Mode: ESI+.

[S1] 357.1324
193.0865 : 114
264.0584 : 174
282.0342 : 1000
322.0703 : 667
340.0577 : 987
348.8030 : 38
Ion formula C12H25N2O8S+; adduct and structure open. A better scan would help confirm this. Some main peaks are unassigned, so the spectrum may be mixed. It comes off at 2.5 min.

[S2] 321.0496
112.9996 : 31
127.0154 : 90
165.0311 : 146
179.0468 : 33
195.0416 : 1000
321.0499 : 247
Formula candidates: C8H19O9P2+ (100% of fragment height). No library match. It comes off at 2.6 min.

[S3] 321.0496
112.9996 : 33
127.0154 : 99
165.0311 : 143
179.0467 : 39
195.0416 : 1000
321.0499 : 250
Formula candidates: C8H19O9P2+ (100% of fragment height). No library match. It comes off at 2.7 min.

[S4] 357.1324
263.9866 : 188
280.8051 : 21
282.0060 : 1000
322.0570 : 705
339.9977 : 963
Ion formula C12H25N2O8S+; adduct and structure open. A better scan would help confirm this. Some main peaks are unassigned, so the spectrum may be mixed. It comes off at 2.9 min.

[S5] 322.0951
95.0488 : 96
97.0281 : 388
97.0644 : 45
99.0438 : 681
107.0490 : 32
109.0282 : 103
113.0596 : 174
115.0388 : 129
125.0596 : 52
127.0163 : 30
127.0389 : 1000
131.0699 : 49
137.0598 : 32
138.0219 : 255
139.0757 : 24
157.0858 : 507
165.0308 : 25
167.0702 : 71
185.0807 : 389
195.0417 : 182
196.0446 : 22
By mass alone: 167.0702 C9H11O3+, 157.0858 C8H13O3+, 127.0389 C6H7O3+, 125.0596 C7H9O2+, 115.0388 C5H7O3+, 113.0596 C6H9O2+, 109.0282 C6H5O2+, 99.0438 C5H7O2+, 97.0281 C5H5O2+, 95.0488 C6H7O+. Formula candidates: C12H20NO7S+ (90% of fragment height). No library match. It comes off at 2.9 min.

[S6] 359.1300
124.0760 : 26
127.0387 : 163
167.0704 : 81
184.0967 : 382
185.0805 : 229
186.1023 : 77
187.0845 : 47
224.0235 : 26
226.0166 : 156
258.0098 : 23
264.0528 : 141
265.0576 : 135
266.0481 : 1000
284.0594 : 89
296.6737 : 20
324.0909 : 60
By mass alone: 167.0704 C9H11O3+, 127.0387 C6H7O3+. No formula scored well. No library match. It comes off at 2.9 min.

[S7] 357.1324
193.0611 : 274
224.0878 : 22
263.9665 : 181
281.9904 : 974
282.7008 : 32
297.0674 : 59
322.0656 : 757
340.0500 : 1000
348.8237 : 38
Ion formula C12H25N2O8S+; adduct and structure open. A better scan would help confirm this. Some main peaks are unassigned, so the spectrum may be mixed. It comes off at 2.6 min.

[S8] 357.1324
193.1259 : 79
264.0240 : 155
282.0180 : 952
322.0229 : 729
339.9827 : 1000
Ion formula C12H25N2O8S+; adduct and structure open. A better scan would help confirm this. Some main peaks are unassigned, so the spectrum may be mixed. It comes off at 2.7 min.

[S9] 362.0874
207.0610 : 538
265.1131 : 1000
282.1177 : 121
Ion formula C12H21NNaO8S+; adduct and structure open. A better scan would help confirm this. It comes off at 2.9 min.

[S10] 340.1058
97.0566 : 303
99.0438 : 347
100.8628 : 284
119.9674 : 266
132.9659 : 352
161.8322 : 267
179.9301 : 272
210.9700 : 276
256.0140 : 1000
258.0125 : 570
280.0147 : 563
Ion formula C12H22NO8S+; adduct and structure open. Another ion of the same compound would help confirm this. It comes off at 2.9 min.

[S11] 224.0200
97.0280 : 11
98.0598 : 58 = C5H8NO+
101.0231 : 13 = C4H5O3+
108.0443 : 21 = C6H6NO+
112.0391 : 13
116.0703 : 7
121.9907 : 19 = C2H4NO3S+
126.0549 : 323 = C6H8NO2+
127.0388 : 21 = C6H7O3+
138.0913 : 12
140.0014 : 12
144.0655 : 185 = C6H10NO3+
164.0012 : 63 = C4H6NO4S+
164.1006 : 17
176.0010 : 11
178.0167 : 29 = C5H8NO4S+
205.1049 : 25
206.0117 : 213 = C6H8NO5S+
206.1111 : 90
207.1176 : 29
224.0224 : 1000 = precursor
Likely formula C6H9NO6S ([M+H]+, ion C6H10NO6S+). (p = 0.74). It comes off at 2.9 min.

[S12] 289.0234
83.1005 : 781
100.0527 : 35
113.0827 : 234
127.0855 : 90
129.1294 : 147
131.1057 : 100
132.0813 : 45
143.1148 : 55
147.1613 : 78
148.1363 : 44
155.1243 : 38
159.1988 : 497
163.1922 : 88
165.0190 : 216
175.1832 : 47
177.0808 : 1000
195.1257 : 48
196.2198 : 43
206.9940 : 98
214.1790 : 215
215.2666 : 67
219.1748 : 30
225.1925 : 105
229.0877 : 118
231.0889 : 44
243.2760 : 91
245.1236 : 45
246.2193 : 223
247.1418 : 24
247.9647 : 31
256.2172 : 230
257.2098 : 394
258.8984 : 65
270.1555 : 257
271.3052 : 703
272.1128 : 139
Ion formula C7H15O8P2+; adduct and structure open. A better scan would help confirm this. Some main peaks are unassigned, so the spectrum may be mixed. It comes off at 2.3 min.

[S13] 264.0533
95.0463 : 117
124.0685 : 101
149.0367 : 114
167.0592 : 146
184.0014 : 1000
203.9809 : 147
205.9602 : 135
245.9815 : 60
Best ion formula, uncertain: C9H14NO6S+. A better scan would help confirm this. Some main peaks are unassigned, so the spectrum may be mixed. It comes off at 2.9 min.

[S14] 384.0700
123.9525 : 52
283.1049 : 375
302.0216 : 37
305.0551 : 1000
Formula candidates: C16H14F3N3O3P+ (74% of fragment height). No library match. It comes off at 2.5 min.

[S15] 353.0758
101.0595 : 35
127.0154 : 1000 = C2H8O4P+
179.0467 : 160 = C6H12O4P+
197.0574 : 179 = C6H14O5P+
227.0679 : 822 = C7H16O6P+
292.1994 : 38
Likely formula C9H22O10P2 ([M+H]+, ion C9H23O10P2+). (p = 0.83). It comes off at 2.4 min.
Ranked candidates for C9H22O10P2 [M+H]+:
COP(=O)(OC)OCC(CO)(CO)COP(=O)(OC)OC (in silico) 18%
something else 82%

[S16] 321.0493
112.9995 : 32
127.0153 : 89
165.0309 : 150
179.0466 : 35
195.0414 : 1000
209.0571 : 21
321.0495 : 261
Formula candidates: C8H19O9P2+ (100% of fragment height); C14H15ClNaO5+ (100% of fragment height). If right, neutral C8H18O9P2, [M+H]+. If C8H19O9P2+: fragment formulas: 195.0414 C6H12O5P+, 165.0309 C5H10O4P+, 127.0153 C2H8O4P+. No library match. It comes off at 2.4 min.

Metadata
MS platform: LTQ Velos ETD
Sample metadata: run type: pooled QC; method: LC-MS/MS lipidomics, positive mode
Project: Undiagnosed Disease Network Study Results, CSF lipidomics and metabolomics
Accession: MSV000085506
